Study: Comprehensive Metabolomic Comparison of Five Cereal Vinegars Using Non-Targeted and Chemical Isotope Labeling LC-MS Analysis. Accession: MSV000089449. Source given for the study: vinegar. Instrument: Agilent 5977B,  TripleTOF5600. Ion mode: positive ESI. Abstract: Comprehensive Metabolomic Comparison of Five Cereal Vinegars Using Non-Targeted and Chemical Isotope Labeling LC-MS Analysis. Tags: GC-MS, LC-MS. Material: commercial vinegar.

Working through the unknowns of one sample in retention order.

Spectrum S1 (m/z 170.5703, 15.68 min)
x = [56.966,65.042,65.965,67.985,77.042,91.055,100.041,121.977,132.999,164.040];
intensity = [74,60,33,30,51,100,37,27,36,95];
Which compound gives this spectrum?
Unknown.

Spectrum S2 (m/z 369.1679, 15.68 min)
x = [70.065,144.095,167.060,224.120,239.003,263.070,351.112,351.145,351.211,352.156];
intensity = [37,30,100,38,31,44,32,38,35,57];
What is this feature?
Small ions: 70.065 C4H8N+. Possible markers: 70.065 (proline immonium).

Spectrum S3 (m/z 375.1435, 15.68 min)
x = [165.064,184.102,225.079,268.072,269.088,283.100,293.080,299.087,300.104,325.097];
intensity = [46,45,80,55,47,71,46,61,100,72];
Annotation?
Not annotated.

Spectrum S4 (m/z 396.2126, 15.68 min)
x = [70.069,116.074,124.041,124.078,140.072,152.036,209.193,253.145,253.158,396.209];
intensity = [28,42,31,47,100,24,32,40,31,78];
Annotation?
Small ions: 140.072 C7H10NO2+.

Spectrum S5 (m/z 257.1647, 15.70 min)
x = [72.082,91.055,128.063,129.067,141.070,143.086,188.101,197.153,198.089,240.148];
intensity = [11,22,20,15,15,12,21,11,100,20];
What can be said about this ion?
Likely formula C16H20N2O ([M+H]+, ion C16H21N2O+). Some main peaks are unassigned, so the spectrum may be mixed.

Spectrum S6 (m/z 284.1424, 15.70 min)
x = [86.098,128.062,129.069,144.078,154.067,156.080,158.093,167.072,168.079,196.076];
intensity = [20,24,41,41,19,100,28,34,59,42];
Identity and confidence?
Small ions: 86.098 C5H12N+. Possible markers: 86.098 (leucine or isoleucine immonium).

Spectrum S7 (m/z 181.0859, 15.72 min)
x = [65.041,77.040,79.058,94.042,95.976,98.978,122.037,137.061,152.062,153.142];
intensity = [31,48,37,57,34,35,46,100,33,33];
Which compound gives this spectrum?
Likely formula C10H12O3 ([M+H]+, ion C10H13O3+). Some main peaks are unassigned, so the spectrum may be mixed.

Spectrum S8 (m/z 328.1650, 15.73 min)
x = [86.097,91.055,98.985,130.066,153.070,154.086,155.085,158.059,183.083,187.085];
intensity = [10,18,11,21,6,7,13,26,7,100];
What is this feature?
Small ions: 130.066 C9H8N+, 91.055 C7H7+, 86.097 C5H12N+. Possible markers: 130.066 (indole methylene), 91.055 (benzyl or tropylium).
